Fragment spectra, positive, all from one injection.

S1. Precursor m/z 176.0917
- > 20 %: 70.0654 [C4H8N+], 87.0441 [C4H7O2+], 98.0600 [C5H8NO+], 101.0597 [C5H9O2+], 112.0757 [C6H10NO+], 112.1120, 116.0706 [C5H10NO2+], 140.1069, 158.1175, 176.0921 [C7H14NO4+ (precursor)]
-> Likely formula C7H13NO4 ([M+H]+, ion C7H14NO4+). Likely class: Carboxylic acids and derivatives. tR 0.3 min.
Chance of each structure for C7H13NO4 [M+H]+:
Spermidic acid, O=C(O)CCCNCCC(=O)O, p=15%
CC(CC(=O)O)NC(C)C(=O)O, p=5%
something else, p=80%

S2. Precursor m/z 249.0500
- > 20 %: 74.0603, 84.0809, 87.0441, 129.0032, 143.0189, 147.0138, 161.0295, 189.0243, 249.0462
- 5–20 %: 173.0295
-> Low-mass fragments fit 87.0441 C4H7O2+, 74.0603 C3H8NO+. No formula scored well. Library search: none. tR 0.3 min.

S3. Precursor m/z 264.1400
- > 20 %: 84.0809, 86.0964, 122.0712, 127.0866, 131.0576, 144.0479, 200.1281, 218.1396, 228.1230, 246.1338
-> Low-mass fragments fit 86.0964 C5H12N+, 84.0809 C5H10N+. No formula scored well. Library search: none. tR 0.4 min.

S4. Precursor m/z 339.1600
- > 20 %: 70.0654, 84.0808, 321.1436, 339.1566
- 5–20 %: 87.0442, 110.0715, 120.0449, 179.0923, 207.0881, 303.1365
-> Low-mass fragments fit 87.0442 C4H7O2+, 84.0808 C5H10N+, 70.0654 C4H8N+. No formula scored well. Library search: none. tR 0.6 min.

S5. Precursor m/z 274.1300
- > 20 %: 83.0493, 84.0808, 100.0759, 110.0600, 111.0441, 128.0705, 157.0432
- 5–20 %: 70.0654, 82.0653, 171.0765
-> Low-mass fragments fit 128.0705 C6H10NO2+, 111.0441 C6H7O2+, 110.0600 C6H8NO+, 100.0759 C5H10NO+, 84.0808 C5H10N+, 83.0493 C5H7O+, 82.0653 C5H8N+, 70.0654 C4H8N+. No formula scored well. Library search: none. tR 0.6 min.

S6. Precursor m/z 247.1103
- > 20 %: 56.0499 [C3H6N+], 86.0963 [C5H12N+], 104.0527 [C4H10NS+], 116.0706 [C5H10NO2+], 247.1090 [C10H19N2O3S+ (precursor)]
- 5–20 %: 70.0653 [C4H8N+], 72.0810 [C4H10N+], 84.0809 [C5H10N+], 132.1019 [C6H14NO2+], 148.0611
-> [M+H]+ of C10H18N2O3S; probably Methionylproline, CSCCC(N)C(=O)N1CCCC1C(=O)O or a near isomer. Likely class: Carboxylic acids and derivatives. tR 0.6 min.
Chance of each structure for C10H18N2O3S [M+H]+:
Methionylproline, CSCCC(N)C(=O)N1CCCC1C(=O)O, p=74%
something else, p=26%

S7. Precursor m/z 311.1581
- > 20 %: 70.0654 [C4H8N+], 84.0808 [C5H10N+], 311.1607 [C15H23N2O5+ (precursor)]
- 5–20 %: 72.0808 [C4H10N+], 84.0444 [C4H6NO+], 87.0440 [C4H7O2+], 150.0911 [C9H12NO+], 166.0605, 293.1181, 293.1497 [C15H21N2O4+]
-> Best ion formula, uncertain: C15H23N2O5+. This scan alone may not settle the call. tR 0.6 min.

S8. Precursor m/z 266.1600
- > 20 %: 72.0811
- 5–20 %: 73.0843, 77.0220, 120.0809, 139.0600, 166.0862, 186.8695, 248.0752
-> Low-mass fragments fit 72.0811 C4H10N+. Candidate ion formulas, none certain: C11H24NO6+ (59% of fragment height). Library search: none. tR 2.0 min.

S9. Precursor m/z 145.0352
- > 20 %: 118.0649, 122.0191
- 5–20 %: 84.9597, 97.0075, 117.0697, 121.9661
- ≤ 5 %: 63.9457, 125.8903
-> No formula scored well. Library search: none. tR 2.0 min.

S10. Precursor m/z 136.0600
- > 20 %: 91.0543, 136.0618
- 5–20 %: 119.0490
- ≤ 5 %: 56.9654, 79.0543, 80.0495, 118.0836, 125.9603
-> Best ion formula, uncertain: C5H6N5+. tR 2.0 min.

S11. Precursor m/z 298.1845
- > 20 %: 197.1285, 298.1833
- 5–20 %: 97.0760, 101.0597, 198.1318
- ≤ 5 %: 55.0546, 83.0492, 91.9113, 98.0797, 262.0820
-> Low-mass fragments fit 101.0597 C5H9O2+, 97.0760 C5H9N2+, 83.0492 C5H7O+, 55.0546 C4H7+. No formula scored well. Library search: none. tR 2.1 min.

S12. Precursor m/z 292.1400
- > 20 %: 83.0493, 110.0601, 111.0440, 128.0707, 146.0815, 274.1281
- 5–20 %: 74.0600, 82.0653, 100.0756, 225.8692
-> Mass differences fit C6H10O4 to 146.0815. Low-mass fragments fit 146.0815 C6H12NO3+, 128.0707 C6H10NO2+, 111.0440 C6H7O2+, 110.0601 C6H8NO+, 100.0756 C5H10NO+, 83.0493 C5H7O+, 82.0653 C5H8N+, 74.0600 C3H8NO+. No formula scored well. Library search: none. tR 2.1 min.

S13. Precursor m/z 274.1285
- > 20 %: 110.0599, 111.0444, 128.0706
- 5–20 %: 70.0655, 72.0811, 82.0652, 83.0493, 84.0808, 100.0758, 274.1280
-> Mass differences fit C6H10O4 to 128.0706. Candidate ion formulas, none certain: C12H20NO6+ (80% of fragment height). If C12H20NO6+: fragment formulas: 128.0706 C6H10NO2+, 111.0444 C6H7O2+, 110.0599 C6H8NO+, 100.0758 C5H10NO+, 84.0808 C5H10N+, 83.0493 C5H7O+, 82.0652 C5H8N+, 72.0811 C4H10N+, 70.0655 C4H8N+. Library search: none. tR 2.1 min.

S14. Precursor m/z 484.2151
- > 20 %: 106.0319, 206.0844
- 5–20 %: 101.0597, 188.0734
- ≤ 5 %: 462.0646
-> Low-mass fragments fit 101.0597 C5H9O2+. Candidate ion formulas, none certain: C27H34NO5S+ (91% of fragment height). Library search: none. tR 2.2 min.

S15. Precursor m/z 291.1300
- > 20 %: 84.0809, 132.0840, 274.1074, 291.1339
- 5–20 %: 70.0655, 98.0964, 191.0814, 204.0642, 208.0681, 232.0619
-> Low-mass fragments fit 98.0964 C6H12N+, 84.0809 C5H10N+, 70.0655 C4H8N+. No formula scored well. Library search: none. tR 2.2 min.

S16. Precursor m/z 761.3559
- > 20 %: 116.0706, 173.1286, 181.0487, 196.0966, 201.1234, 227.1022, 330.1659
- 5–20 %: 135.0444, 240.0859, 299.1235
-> Low-mass fragments fit 173.1286 C8H17N2O2+, 116.0706 C5H10NO2+. No formula scored well. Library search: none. tR 2.4 min.

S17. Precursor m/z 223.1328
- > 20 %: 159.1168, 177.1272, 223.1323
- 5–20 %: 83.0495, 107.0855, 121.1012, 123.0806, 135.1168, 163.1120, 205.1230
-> Mass differences fit H2O to 205.1230, CH2O2 to 177.1272, C2H4O2 to 163.1120, CH2O2 + H2O to 159.1168. Low-mass fragments fit 163.1120 C11H15O+, 159.1168 C12H15+, 135.1168 C10H15+, 123.0806 C8H11O+, 121.1012 C9H13+, 107.0855 C8H11+, 83.0495 C5H7O+. No formula scored well. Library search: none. tR 2.4 min.

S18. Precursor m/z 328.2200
- > 20 %: 70.0654 [C4H8N+], 136.0755 [C8H10NO+], 169.1336 [C9H17N2O+], 197.1287 [C10H17N2O2+], 215.1393 [C10H19N2O3+]
- 5–20 %: 72.0810 [C4H10N+], 84.0810 [C5H10N+], 86.0968 [C5H12N+], 123.0439 [C7H7O2+], 328.2226 [C16H30N3O4+ (precursor)]
-> Likely formula C16H29N3O4 ([M+H]+, ion C16H30N3O4+). tR 2.4 min.
Chance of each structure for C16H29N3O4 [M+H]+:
CCC(C)C(NC(=O)C1CCCN1C(=O)C(N)C(C)C)C(=O)O, p=5%
Diprotin B, CC(C)CC(NC(=O)C1CCCN1C(=O)C(N)C(C)C)C(=O)O, p=5%
Ile-Pro-Val, CCC(C)C(N)C(=O)N1CCCC1C(=O)NC(C(=O)O)C(C)C, p=5%
something else, p=85%

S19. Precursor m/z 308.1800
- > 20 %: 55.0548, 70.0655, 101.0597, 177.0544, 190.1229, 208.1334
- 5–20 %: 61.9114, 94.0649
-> Low-mass fragments fit 101.0597 C5H9O2+, 94.0649 C6H8N+, 70.0655 C4H8N+, 55.0548 C4H7+. No formula scored well. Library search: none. tR 2.4 min.

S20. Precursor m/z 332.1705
- > 20 %: 94.0651 [C6H8N+], 112.0757 [C6H10NO+]
- 5–20 %: 69.0701 [C5H9+], 72.0810 [C4H10N+], 84.0807 [C5H10N+], 86.0965 [C5H12N+], 121.0648 [C8H9O+], 125.0597 [C7H9O2+], 167.0703 [C9H11O3+], 185.0810 [C9H13O4+]
-> Best ion formula, uncertain: C15H26NO7+. tR 2.4 min.

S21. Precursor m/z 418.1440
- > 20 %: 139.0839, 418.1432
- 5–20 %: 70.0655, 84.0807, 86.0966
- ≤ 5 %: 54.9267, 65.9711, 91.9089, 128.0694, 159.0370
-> Low-mass fragments fit 86.0966 C5H12N+, 84.0807 C5H10N+, 70.0655 C4H8N+. No formula scored well. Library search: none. tR 2.6 min.

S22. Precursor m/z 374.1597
- > 20 %: 101.0596 [C5H9O2+], 107.0490 [C7H7O+], 118.0860 [C5H12NO2+], 374.1593 [C20H24NO6+ (precursor)]
- 5–20 %: 86.0964 [C5H12N+], 137.0232 [C7H5O3+], 147.0437 [C9H7O2+], 236.1280 [C13H18NO3+], 250.1072 [C13H16NO4+], 267.1091 [C13H17NO5+•]
-> Best ion formula, uncertain: C20H24NO6+. tR 2.7 min.
Chance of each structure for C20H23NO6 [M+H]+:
O=C(O)CCCCNC(Cc1ccc(O)cc1)C(=O)c1ccc(O)cc1O (in silico), p=12%
something else, p=88%

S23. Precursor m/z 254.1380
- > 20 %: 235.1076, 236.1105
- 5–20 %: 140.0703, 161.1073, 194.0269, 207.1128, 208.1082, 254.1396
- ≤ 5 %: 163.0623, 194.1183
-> Best ion formula, uncertain: C13H20NO4+. Another ion of the same compound would help confirm this. Some main peaks are unassigned, so the spectrum may be mixed. tR 2.8 min.

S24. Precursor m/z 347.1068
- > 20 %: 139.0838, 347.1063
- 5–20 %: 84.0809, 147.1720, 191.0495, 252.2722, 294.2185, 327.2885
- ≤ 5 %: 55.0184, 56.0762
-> Low-mass fragments fit 84.0809 C5H10N+, 55.0184 C3H3O+. No formula scored well. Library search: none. tR 3.0 min.

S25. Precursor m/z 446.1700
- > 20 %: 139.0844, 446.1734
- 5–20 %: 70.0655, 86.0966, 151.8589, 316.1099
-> Low-mass fragments fit 86.0966 C5H12N+, 70.0655 C4H8N+. No formula scored well. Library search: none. tR 3.1 min.

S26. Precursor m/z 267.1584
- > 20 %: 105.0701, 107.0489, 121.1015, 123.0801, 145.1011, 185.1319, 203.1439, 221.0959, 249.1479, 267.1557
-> Mass differences fit H2O to 249.1479, CH2O2 + H2O to 203.1439, C6H10O4 to 121.1015. Low-mass fragments fit 145.1011 C11H13+, 121.1015 C9H13+, 107.0489 C7H7O+, 105.0701 C8H9+. No formula scored well. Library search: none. tR 3.5 min.

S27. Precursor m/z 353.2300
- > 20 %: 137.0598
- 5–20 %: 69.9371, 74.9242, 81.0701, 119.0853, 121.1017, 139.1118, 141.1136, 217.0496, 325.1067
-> Low-mass fragments fit 141.1136 C6H13N4+, 139.1118 C9H15O+, 121.1017 C9H13+, 119.0853 C9H11+, 81.0701 C6H9+. No formula scored well. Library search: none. tR 3.5 min.

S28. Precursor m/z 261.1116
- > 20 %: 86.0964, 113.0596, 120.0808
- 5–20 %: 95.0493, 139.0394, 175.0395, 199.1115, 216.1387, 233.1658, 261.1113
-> Low-mass fragments fit 139.0394 C7H7O3+, 120.0808 C8H10N+, 113.0596 C6H9O2+, 95.0493 C6H7O+, 86.0964 C5H12N+. No formula scored well. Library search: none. tR 3.5 min.

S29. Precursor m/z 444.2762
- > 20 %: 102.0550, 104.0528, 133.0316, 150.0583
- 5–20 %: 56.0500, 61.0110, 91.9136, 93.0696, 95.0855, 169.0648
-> Candidate ion formulas, none certain: C23H42NO5S+ (90% of fragment height). Top candidate: [M+H]+ of C23H41NO5S. If C23H42NO5S+: fragments: 169.0648 C12H9O+, 150.0583 C5H12NO2S+, 133.0316 C5H9O2S+, 104.0528 C4H10NS+, 102.0550 C4H8NO2+, 95.0855 C7H11+, 93.0696 C7H9+, 61.0110 C2H5S+, 56.0500 C3H6N+. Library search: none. tR 3.9 min.

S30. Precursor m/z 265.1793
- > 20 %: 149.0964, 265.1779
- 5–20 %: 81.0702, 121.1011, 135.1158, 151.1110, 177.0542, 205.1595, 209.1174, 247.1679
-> Mass differences fit C4H8 to 209.1174, C2H4O2 to 205.1595. Low-mass fragments fit 149.0964 C10H13O+, 121.1011 C9H13+, 81.0702 C6H9+. No formula scored well. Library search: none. tR 4.0 min.

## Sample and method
Sample origin: Mus musculus
Instrument: Q Exactive
Preparation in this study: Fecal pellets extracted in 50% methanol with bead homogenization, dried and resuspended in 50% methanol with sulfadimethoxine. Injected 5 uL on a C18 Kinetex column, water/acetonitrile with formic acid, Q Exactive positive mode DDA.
Run details: social defeat: SHC; latitude and longitude as deposited: 40.10 N, 107.25 W; material: feces; method: C18 reverse phase, positive mode, Q Exactive; strain: C57BL/6N; treatment: heat-killed Mycobacterium vaccae immunization (vs vehicle); setting: normal light:dark cycle; time: day 48
Data set: ONR Primary - Stool
MassIVE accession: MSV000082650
